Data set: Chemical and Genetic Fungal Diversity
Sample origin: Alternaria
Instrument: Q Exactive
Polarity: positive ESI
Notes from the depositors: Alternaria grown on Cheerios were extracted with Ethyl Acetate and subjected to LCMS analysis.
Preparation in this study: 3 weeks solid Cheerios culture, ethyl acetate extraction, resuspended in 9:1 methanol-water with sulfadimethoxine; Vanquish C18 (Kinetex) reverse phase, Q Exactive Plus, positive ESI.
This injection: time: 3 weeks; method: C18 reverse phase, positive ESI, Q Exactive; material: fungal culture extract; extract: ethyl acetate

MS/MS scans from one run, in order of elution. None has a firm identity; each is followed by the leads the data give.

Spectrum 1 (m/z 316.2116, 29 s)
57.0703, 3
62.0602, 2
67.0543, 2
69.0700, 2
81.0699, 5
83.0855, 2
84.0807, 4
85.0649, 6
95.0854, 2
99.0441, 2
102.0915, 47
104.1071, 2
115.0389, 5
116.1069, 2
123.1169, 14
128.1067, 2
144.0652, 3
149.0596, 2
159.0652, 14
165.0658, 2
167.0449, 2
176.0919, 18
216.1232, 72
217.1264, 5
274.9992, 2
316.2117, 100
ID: Tentatively COC(=O)CCC(=O)OCCN1C(C)(C)CC(O)CC1(C)C (C16H29NO5, [M+H]+).
Fragment ions: 57.0703 = C4H9+; 81.0699 = C6H9+; 84.0807 = C5H10N+; 85.0649 = C5H9O+; 102.0915 = C5H12NO+; 115.0389 = C5H7O3+; 123.1169 = C9H15+; 144.0652 = C6H10NO3+; 159.0652 = C7H11O4+; 176.0919 = C7H14NO4+; 216.1232 = C10H18NO4+; 316.2117 = precursor
Candidates for C16H29NO5 [M+H]+, with the chance of each: COC(=O)CCC(=O)OCCN1C(C)(C)CC(O)CC1(C)C (0.63); C=C(CC(=O)OC)OOCCN1C(C)(C)CC(O)CC1(C)C (0.06); COC(=O)CCC(=O)OCCN1C(C)(C)CCC(O)C1(C)C (0.03); not listed (0.28)

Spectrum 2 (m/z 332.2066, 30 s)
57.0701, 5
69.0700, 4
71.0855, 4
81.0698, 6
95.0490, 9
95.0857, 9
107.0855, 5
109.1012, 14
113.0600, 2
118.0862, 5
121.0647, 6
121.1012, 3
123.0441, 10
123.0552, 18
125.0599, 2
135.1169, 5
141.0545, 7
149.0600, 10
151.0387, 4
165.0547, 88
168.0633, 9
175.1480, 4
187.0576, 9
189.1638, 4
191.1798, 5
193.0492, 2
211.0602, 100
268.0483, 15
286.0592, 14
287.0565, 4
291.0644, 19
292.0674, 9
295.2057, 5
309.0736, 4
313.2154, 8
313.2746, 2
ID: Ion formula probably C16H30NO6+. A better scan would help confirm this.

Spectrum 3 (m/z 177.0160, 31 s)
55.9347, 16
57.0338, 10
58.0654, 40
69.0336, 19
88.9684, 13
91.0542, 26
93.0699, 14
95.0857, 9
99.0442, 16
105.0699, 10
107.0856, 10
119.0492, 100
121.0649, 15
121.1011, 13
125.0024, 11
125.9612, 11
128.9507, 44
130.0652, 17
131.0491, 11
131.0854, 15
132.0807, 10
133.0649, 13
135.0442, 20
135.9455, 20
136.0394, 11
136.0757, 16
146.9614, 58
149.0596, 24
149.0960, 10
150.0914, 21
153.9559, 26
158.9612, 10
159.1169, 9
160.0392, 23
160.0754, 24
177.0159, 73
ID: Ion formula probably C7H6NaO4+. A better scan would help confirm this. Some main peaks are unassigned, so the spectrum may be mixed.

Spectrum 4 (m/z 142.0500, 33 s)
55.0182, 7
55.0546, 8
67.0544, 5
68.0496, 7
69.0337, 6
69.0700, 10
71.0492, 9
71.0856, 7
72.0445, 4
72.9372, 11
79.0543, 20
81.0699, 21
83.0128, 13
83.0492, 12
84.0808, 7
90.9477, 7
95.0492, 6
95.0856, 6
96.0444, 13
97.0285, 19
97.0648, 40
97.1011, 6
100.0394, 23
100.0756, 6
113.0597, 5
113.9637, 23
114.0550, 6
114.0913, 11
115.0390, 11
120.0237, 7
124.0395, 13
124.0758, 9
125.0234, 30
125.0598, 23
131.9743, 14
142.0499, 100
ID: Composition C6H8NO3+; not identified further. A better scan would help confirm this.

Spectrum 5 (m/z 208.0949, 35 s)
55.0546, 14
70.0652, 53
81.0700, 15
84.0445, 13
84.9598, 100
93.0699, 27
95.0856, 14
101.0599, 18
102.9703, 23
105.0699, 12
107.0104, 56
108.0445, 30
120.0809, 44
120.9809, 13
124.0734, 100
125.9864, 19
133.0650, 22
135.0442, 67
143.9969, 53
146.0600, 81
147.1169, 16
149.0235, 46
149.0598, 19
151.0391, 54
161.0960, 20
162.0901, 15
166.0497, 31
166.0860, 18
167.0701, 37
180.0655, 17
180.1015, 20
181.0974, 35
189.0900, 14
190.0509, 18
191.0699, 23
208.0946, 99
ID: Ion formula probably C9H15NNaO3+. This ion alone may not settle the call.

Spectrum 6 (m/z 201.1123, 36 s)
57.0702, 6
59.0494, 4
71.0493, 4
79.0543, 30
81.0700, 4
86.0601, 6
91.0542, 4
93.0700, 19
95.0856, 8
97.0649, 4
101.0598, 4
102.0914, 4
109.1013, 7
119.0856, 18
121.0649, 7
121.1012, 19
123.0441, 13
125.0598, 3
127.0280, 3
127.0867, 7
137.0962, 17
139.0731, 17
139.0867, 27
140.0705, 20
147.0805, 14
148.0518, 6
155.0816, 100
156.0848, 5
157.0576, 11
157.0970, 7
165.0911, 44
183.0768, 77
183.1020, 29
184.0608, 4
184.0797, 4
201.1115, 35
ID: C10H17O4+; most likely C10H16O4 as [M+H]+. No structure assigned.

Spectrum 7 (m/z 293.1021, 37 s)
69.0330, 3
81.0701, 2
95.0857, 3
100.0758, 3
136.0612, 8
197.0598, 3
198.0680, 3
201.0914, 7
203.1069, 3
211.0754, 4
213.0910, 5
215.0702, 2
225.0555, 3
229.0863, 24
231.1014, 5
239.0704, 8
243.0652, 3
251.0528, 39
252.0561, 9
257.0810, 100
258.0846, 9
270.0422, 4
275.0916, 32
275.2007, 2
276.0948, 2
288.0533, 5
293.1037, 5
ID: [M+H]+ of C15H16O6, probably Altenuene, COc1cc(O)c2c(c1)C1=CC(O)C(O)CC1(C)OC2=O.
Fragment ions: 201.0914 = C13H13O2+ loss of C2H4O4; 211.0754 = C14H11O2+ loss of CH6O4; 213.0910 = C14H13O2+ loss of CH4O4; 229.0863 = C14H13O3+ loss of CH2O2 + H2O; 231.1014 = C14H15O3+ loss of CH2O3; 239.0704 = C15H11O3+ loss of 3 H2O; 257.0810 = C15H13O4+ loss of 2 H2O; 275.0916 = C15H15O5+ loss of H2O; 293.1037 = precursor
Candidates for C15H16O6 [M+H]+, with the chance of each: Altenuene, COc1cc(O)c2c(c1)C1=CC(O)C(O)CC1(C)OC2=O (0.90); not listed (0.10)

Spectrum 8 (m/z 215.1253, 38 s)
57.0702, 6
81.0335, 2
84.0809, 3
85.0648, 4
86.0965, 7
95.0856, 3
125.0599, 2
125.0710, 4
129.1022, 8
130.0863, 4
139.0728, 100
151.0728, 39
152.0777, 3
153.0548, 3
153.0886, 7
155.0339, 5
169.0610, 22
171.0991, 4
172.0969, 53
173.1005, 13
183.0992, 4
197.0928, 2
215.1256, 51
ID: Tentatively 2-N,4-N-bis(methoxymethyl)-1,3,5-triazine-2,4,6-triamine, COCNc1nc(N)nc(NCOC)n1 (C7H14N6O2, [M+H]+). Likely class: Triazines. A better scan would help confirm this.
Fragment ions: 183.0992 = C6H11N6O+ loss of CH4O; 215.1256 = precursor
Candidates for C7H14N6O2 [M+H]+, with the chance of each: 2-N,4-N-bis(methoxymethyl)-1,3,5-triazine-2,4,6-triamine, COCNc1nc(N)nc(NCOC)n1 (0.61); 2-N,2-N-bis(methoxymethyl)-1,3,5-triazine-2,4,6-triamine, COCN(COC)c1nc(N)nc(N)n1 (0.09); not listed (0.30)
